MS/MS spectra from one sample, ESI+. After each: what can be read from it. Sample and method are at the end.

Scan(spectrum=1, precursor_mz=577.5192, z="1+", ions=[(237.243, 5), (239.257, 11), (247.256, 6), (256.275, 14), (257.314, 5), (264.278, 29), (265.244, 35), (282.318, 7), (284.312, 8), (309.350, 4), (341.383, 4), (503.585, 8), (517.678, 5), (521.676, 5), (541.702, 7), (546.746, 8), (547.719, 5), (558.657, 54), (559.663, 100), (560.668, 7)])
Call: The ion is C37H69O4+. A better scan would help confirm this. Retention 63.8 min.

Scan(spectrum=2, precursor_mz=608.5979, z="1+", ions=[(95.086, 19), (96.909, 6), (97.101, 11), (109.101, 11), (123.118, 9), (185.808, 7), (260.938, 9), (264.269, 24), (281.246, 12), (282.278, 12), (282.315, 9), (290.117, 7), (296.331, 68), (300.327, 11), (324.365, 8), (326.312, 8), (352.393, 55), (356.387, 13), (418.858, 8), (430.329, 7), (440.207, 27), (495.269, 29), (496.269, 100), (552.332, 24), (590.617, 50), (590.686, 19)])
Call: The ion is C39H78NO3+. Retention 63.4 min.

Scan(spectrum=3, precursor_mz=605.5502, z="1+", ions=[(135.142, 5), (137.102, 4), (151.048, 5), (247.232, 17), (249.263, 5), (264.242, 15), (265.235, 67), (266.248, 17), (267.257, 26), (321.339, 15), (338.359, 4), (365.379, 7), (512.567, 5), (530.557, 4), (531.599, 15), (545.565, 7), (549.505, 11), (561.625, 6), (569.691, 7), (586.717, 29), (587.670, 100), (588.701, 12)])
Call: The ion is C39H73O4+. A better scan would help confirm this. Retention 63.6 min.

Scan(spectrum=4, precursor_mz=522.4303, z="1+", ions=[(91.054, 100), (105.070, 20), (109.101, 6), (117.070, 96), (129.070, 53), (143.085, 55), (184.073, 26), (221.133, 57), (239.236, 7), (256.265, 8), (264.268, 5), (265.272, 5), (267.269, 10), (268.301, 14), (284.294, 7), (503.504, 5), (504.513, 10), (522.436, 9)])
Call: Formula candidates: C35H56NO2+ (85% of fragment height). Under C35H56NO2+: fragment formulas: 284.294 C18H38NO+, 268.301 C18H38N+, 267.269 C18H35O+, 264.268 C18H34N+, 256.265 C16H34NO+, 239.236 C16H31O+, 221.133 C17H17+, 143.085 C11H11+, 129.070 C10H9+, 117.070 C9H9+, 109.101 C8H13+, 105.070 C8H9+, 91.054 C7H7+. Retention 62.6 min.

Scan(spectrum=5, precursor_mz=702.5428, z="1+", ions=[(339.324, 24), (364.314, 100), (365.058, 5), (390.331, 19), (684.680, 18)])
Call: Ion C39H77NO7P+, likely [M+H]+ of C39H76NO7P; structure open. Likely class: Glycerophospholipids. A better scan would help confirm this. Retention 62.8 min.

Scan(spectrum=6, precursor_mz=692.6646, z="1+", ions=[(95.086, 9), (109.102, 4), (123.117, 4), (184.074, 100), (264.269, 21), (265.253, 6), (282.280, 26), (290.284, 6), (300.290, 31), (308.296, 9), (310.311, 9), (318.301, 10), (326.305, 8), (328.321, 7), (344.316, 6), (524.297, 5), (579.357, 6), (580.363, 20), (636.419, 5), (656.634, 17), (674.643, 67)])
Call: Reads as inorganic or metal-containing ion. A better scan would help confirm this. Retention 63.4 min.

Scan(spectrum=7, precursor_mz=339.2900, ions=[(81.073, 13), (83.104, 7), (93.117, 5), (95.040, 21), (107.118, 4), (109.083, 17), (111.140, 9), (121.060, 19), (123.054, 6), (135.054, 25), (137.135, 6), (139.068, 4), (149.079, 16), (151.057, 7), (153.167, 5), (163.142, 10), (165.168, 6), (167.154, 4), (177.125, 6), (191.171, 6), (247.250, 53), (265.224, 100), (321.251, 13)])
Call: The ion is C21H39O3+. A better scan would help confirm this. Much of the strong signal is not assigned to this ion. Retention 63.9 min.

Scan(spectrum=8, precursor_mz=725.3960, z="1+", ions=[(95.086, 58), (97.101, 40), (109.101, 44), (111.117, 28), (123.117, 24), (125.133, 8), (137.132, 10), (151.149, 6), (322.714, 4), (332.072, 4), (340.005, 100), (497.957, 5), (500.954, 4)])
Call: By mass alone: 151.149 C11H19+, 125.133 C9H17+, 123.117 C9H15+, 111.117 C8H15+, 109.101 C8H13+, 97.101 C7H13+, 95.086 C7H11+. Retention 62.8 min.

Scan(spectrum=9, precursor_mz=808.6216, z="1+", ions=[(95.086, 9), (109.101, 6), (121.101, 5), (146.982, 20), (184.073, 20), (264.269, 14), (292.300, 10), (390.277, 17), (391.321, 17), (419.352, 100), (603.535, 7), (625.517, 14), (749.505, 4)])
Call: Ion C47H87NO7P+, likely [M+H-H2O]+ of C47H88NO8P; structure open. A better scan would help confirm this. Retention 63.0 min.
Fragment ions: 603.535 C39H71O4+; 419.352 C27H47O3+; 391.321 C25H43O3+; 390.277 C20H41NO4P+; 292.300 C20H38N+; 264.269 C18H34N+; 184.073 C5H15NO4P+; 121.101 C9H13+; 109.101 C8H13+; 95.086 C7H11+

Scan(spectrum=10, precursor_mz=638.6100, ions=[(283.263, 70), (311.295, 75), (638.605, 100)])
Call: Formula candidates: C40H80NO4+ (64% of fragment height). Under C40H80NO4+: fragment formulas: 311.295 C20H39O2+, 283.263 C18H35O2+. Retention 63.3 min.

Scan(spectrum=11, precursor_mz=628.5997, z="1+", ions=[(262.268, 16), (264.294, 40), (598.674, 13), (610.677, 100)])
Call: The ion is C42H78NO2+. A better scan would help confirm this. Much of the strong signal is not assigned to this ion. Retention 62.9 min.

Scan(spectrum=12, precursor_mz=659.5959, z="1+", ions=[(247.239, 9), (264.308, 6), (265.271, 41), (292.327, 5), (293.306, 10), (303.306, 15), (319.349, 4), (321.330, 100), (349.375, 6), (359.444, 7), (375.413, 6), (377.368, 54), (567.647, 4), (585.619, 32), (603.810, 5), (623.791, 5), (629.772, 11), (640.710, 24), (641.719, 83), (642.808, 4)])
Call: The ion is C43H79O4+. A better scan would help confirm this. Retention 62.9 min.

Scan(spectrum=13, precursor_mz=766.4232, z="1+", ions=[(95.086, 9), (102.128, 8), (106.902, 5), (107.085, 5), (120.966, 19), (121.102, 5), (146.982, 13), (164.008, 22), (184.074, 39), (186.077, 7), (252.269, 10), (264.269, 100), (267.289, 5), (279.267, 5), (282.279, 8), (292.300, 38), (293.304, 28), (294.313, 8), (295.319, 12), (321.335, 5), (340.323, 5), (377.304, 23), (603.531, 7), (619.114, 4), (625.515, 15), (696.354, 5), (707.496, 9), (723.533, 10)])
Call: By mass alone: 121.102 C9H13+, 102.128 C6H16N+, 95.086 C7H11+. Retention 62.7 min.

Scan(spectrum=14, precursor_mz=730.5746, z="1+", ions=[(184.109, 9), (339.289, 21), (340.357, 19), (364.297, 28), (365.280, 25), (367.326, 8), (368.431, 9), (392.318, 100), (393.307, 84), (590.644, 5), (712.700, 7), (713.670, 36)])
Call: The ion is C41H81NO7P+. Likely class: Glycerophospholipids. A better scan would help confirm this. Retention 63.5 min.
Fragment ions: 392.318 C24H42NO3+; 364.297 C19H43NO3P+; 340.357 C22H46NO+; 339.289 C21H39O3+; 184.109 C6H19NO3P+

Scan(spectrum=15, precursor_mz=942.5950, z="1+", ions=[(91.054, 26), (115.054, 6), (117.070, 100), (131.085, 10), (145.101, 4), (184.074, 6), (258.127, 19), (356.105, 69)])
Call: By mass alone: 131.085 C10H11+, 117.070 C9H9+, 115.054 C9H7+, 91.054 C7H7+. Retention 63.7 min.

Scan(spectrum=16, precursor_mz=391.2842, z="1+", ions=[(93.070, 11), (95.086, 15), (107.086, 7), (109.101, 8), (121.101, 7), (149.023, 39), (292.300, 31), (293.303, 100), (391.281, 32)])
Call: Ion formula probably C24H39O4+. The call may need more than this one scan. Much of the strong signal is not assigned to this ion. Retention 62.8 min.

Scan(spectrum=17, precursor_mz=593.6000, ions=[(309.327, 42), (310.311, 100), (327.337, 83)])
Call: [M+H]+ of C38H76N2O2; probably CCCCCCCCCCCCCCCCCC(=O)NCCNC(=O)CCCCCCCCCCCCCCCCC or a near isomer. Likely class: Fatty Acyls. Retention 63.3 min.
Fragment ions: 327.337 C20H43N2O+; 310.311 C20H40NO+; 309.327 C20H41N2+
Candidates for C38H76N2O2 [M+H]+, with the chance of each: CCCCCCCCCCCCCCCCCC(=O)NCCNC(=O)CCCCCCCCCCCCCCCCC (0.75); not listed (0.25)

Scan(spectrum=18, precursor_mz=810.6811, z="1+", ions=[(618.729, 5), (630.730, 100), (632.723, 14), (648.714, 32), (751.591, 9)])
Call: The ion is C48H92NO8+. A better scan would help confirm this. Much of the strong signal is not assigned to this ion. Retention 63.4 min.

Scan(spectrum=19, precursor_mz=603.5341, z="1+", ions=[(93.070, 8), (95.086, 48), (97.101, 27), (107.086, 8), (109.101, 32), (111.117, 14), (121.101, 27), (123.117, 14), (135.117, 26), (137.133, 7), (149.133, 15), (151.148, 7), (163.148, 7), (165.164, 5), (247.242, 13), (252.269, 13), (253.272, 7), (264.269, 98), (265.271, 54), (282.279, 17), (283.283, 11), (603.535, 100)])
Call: Ion formula probably C39H71O4+. A better scan would help confirm this. Retention 62.3 min.
Fragment ions: 603.535 C39H71O4+ (precursor); 247.242 C18H31+; 165.164 C12H21+; 163.148 C12H19+; 151.148 C11H19+; 149.133 C11H17+; 137.133 C10H17+; 135.117 C10H15+; 123.117 C9H15+; 121.101 C9H13+; 111.117 C8H15+; 109.101 C8H13+; 107.086 C8H11+; 97.101 C7H13+; 95.086 C7H11+; 93.070 C7H9+

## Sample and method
Sample origin: Homo sapiens
MS platform: LTQ Orbitrap Velos
Extract: MPLEx chloroform/methanol, lipid phase
Treatment: mock infection
Time: 36 h
Material: primary human airway epithelial cells
Method: lipidomics, positive mode, LC-MS/MS, LTQ Orbitrap Velos
Study: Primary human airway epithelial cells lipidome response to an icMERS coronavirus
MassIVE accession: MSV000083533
